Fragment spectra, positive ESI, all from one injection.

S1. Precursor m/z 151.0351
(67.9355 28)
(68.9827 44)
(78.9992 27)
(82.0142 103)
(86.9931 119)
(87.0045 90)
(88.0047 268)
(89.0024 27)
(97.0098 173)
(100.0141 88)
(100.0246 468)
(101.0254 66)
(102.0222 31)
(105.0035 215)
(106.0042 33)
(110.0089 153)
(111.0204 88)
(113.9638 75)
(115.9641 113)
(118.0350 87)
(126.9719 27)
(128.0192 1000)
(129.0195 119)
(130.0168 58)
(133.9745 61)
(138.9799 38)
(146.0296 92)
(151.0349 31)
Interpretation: Likely magnesium adduct ion: MgC5H7N2O2+. Elutes at 8.4 min.

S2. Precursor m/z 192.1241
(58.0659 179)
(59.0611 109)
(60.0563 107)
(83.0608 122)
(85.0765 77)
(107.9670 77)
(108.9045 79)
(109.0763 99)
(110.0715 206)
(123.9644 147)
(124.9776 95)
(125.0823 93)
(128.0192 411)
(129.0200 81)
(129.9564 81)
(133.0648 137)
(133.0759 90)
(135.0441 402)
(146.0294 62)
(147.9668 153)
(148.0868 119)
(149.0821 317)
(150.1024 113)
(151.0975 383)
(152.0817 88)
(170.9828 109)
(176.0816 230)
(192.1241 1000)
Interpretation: Ion formula C9H14N5+; adduct and structure open. This scan alone may not settle the call. Elutes at 8.3 min.

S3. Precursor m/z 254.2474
(55.0550 112) C4H7+ (loss of C12H25NO)
(57.0706 137) C4H9+ (loss of C12H23NO)
(58.0659 19)
(60.0451 205) C2H6NO+ (loss of C14H26)
(67.0548 12)
(69.0705 412) C5H9+ (loss of C11H23NO)
(70.0738 22)
(71.0861 68) C5H11+ (loss of C11H21NO)
(72.0813 11)
(81.0704 11)
(83.0860 309) C6H11+ (loss of C10H21NO)
(84.0893 19)
(85.1016 75) C6H13+ (loss of C10H19NO)
(86.0969 11)
(97.1015 208) C7H13+ (loss of C9H19NO)
(98.1049 25)
(100.1123 11)
(111.1170 145) C8H15+ (loss of C8H17NO)
(112.1204 16)
(125.1325 69) C9H17+ (loss of C7H15NO)
(139.1478 18)
(195.2105 38) C14H27+ (loss of C2H5NO)
(212.2369 519) C14H30N+ (loss of C2H2O)
(213.2403 96)
(254.2474 1000) C16H32NO+ precursor
Interpretation: C16H32NO+; most likely C16H31NO as [M+H]+. No structure assigned. Elutes at 8.3 min.

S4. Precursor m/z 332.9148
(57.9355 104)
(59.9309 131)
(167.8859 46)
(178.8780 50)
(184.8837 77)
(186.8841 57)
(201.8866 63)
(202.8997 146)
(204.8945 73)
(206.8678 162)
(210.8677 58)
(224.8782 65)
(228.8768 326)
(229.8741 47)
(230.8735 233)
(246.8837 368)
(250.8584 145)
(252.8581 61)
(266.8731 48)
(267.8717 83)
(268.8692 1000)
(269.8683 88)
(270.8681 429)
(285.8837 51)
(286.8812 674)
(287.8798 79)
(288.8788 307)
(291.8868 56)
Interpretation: Reads as inorganic or metal-containing ion. Elutes at 8.4 min.

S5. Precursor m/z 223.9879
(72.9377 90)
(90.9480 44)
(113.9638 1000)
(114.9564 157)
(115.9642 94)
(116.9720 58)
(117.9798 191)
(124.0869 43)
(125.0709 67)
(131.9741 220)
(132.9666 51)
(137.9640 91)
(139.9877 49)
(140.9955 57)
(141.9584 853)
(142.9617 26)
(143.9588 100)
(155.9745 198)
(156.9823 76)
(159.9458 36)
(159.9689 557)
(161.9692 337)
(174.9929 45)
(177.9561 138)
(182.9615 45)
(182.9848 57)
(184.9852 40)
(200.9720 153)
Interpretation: Reads as inorganic or metal-containing ion. Elutes at 8.4 min.

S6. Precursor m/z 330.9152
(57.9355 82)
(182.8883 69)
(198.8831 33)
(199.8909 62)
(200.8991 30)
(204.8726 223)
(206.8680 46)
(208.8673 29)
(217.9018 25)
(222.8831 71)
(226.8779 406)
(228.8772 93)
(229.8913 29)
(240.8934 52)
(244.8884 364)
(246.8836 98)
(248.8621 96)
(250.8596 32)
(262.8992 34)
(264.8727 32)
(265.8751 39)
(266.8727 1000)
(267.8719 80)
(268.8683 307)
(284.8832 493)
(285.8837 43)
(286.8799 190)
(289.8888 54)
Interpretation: Reads as inorganic or metal-containing ion. Elutes at 8.4 min.

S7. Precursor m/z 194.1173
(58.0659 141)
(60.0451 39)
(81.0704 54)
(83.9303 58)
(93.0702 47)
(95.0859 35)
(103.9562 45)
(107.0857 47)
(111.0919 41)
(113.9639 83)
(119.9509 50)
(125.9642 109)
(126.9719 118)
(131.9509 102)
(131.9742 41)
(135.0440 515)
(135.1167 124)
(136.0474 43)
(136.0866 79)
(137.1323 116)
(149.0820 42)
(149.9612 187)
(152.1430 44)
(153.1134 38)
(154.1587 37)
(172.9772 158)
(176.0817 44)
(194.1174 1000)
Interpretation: C11H16NO2+; most likely C11H15NO2 as [M+H]+. No structure assigned. Elutes at 8.3 min.

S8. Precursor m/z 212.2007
(55.0550 234) C4H7+ (loss of C9H19NO)
(57.0706 60) C4H9+ (loss of C9H17NO)
(60.0451 273) C2H6NO+ (loss of C11H20)
(64.0164 93)
(69.0705 248) C5H9+ (loss of C8H17NO)
(71.0861 45) C5H11+ (loss of C8H15NO)
(72.0814 55) C4H10N+ (loss of C9H16O)
(83.0860 466) C6H11+ (loss of C7H15NO)
(88.0761 132) C4H10NO+ (loss of C9H16)
(97.1015 436) C7H13+ (loss of C6H13NO)
(98.0967 52) C6H12N+ (loss of C7H14O)
(98.1047 41)
(100.1124 197) C6H14N+ (loss of C7H12O)
(111.1171 116) C8H15+ (loss of C5H11NO)
(112.1202 35)
(121.9567 40)
(126.1276 38) C8H16N+ (loss of C5H10O)
(131.9296 154)
(145.0425 36)
(148.9432 59)
(149.9401 247)
(153.1635 152) C11H21+ (loss of C2H5NO)
(169.1699 46)
(170.1900 643) C11H24N+ (loss of C2H2O)
(171.1935 84)
(172.9772 80)
(190.9881 60)
(212.2006 1000) C13H26NO+ precursor
Interpretation: C13H26NO+; most likely C13H25NO as [M+H]+. No structure assigned. Elutes at 8.3 min.

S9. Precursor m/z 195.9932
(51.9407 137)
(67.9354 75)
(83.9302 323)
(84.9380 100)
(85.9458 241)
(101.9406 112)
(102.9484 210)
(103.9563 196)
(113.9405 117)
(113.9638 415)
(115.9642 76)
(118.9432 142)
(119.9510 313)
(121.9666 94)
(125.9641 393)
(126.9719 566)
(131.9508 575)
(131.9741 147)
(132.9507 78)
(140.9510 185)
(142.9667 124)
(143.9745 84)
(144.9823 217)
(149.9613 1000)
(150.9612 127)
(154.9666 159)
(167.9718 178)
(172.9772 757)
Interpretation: Reads as inorganic or metal-containing ion. Elutes at 8.3 min.

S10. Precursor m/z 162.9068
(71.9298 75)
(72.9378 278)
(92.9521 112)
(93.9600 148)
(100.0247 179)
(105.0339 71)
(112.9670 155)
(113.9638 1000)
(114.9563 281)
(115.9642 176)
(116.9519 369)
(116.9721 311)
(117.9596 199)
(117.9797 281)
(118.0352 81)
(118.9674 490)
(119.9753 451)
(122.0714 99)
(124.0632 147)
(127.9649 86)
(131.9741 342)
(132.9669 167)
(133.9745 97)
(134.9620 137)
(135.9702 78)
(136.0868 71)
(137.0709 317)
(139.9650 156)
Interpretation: Reads as inorganic or metal-containing ion. Elutes at 8.3 min.

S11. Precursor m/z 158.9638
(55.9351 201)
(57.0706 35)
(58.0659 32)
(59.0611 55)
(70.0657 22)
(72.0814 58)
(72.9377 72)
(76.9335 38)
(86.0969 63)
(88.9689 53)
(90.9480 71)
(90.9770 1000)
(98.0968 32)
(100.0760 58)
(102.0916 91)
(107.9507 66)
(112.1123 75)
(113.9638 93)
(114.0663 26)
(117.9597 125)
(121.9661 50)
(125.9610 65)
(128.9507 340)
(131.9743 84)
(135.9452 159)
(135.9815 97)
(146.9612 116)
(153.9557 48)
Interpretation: Reads as inorganic or metal-containing ion. Elutes at 8.3 min.

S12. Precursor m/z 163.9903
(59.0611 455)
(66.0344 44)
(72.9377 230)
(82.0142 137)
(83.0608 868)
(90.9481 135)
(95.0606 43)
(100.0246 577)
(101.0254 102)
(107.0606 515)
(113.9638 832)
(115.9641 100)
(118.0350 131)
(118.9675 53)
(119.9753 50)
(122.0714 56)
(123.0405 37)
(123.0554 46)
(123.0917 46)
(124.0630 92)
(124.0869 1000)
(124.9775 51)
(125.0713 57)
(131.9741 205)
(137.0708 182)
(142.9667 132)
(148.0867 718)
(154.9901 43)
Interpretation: Likely iron adduct ion: FeC5H6N3+. This scan alone may not settle the call. Elutes at 8.4 min.

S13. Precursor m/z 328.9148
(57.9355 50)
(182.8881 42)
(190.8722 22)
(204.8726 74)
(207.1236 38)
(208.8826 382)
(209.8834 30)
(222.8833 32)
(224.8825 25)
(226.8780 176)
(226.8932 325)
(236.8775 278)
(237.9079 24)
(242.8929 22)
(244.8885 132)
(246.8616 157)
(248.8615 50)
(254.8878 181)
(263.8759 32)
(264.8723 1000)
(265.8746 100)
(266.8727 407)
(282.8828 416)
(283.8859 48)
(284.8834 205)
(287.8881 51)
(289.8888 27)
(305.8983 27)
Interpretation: Reads as inorganic or metal-containing ion. Elutes at 8.4 min.

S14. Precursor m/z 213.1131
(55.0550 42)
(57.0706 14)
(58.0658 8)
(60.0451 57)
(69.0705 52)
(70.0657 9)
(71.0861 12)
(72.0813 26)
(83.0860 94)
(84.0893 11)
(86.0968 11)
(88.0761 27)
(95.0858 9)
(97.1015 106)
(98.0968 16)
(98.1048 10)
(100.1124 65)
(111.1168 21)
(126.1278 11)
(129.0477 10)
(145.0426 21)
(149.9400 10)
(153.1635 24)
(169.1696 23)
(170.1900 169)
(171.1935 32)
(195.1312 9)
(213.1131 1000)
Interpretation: Tentative composition C12H13N4+. This ion alone may not settle the call. Elutes at 8.3 min.

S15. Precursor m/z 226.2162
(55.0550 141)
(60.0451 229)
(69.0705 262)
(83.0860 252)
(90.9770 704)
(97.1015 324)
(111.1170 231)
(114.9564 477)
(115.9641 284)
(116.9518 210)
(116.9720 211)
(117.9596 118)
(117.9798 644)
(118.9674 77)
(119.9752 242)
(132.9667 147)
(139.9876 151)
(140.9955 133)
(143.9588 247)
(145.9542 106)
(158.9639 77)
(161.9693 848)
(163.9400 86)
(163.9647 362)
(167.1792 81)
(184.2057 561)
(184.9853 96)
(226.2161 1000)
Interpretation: Reads as inorganic or metal-containing ion. Elutes at 8.3 min.

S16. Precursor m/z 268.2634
(55.0550 127) C4H7+
(56.0583 15)
(57.0706 210) C4H9+
(60.0451 213) C2H6NO+
(69.0705 426) C5H9+ (loss of C12H25NO)
(70.0739 26)
(71.0861 115) C5H11+ (loss of C12H23NO)
(80.9483 60)
(81.0704 21) C6H9+ (loss of C11H25NO)
(83.0860 366) C6H11+ (loss of C11H23NO)
(84.0893 28)
(85.1015 95) C6H13+ (loss of C11H21NO)
(86.0969 16)
(97.1015 225) C7H13+ (loss of C10H21NO)
(100.1124 18) C6H14N+ (loss of C11H20O)
(109.1015 16)
(111.1170 133) C8H15+ (loss of C9H19NO)
(125.1324 79) C9H17+ (loss of C8H17NO)
(139.1479 29) C10H19+ (loss of C7H15NO)
(153.1633 14)
(172.9770 27)
(209.2256 28) C15H29+ (loss of C2H5NO)
(220.8832 31)
(221.8837 22)
(226.2526 448) C15H32N+ (loss of C2H2O)
(227.2566 78)
(228.8782 38)
(268.2631 1000) C17H34NO+ precursor
Interpretation: Tentative composition C17H34NO+. Elutes at 8.3 min.

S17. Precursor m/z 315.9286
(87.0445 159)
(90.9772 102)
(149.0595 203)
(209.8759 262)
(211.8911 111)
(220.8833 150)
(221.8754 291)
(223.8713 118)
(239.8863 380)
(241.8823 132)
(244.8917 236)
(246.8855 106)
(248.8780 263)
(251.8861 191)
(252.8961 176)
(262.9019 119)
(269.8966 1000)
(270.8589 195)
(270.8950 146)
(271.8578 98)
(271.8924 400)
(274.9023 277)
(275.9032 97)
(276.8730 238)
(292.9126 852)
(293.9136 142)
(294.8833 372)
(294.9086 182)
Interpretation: Reads as inorganic or metal-containing ion. Elutes at 8.4 min.

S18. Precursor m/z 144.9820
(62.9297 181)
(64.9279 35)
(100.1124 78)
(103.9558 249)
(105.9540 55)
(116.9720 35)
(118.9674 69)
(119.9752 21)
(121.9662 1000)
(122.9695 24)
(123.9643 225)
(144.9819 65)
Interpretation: Reads as inorganic or metal-containing ion. Elutes at 8.3 min.

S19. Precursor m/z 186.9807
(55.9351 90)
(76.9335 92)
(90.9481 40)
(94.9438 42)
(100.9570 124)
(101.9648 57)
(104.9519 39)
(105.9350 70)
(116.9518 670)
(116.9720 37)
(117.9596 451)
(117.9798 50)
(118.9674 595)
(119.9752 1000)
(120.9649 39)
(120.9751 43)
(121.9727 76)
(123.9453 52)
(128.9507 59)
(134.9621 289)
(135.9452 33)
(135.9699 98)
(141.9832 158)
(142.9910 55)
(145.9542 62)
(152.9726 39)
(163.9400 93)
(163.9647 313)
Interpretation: Reads as inorganic or metal-containing ion. Elutes at 8.4 min.

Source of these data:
Organism: Homo sapiens
Acquired on: Q Exactive
Study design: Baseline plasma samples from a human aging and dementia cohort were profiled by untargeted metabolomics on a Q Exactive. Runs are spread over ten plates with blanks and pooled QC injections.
Material: blood plasma
Study: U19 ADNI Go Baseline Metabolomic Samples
Tags: plasma
Repository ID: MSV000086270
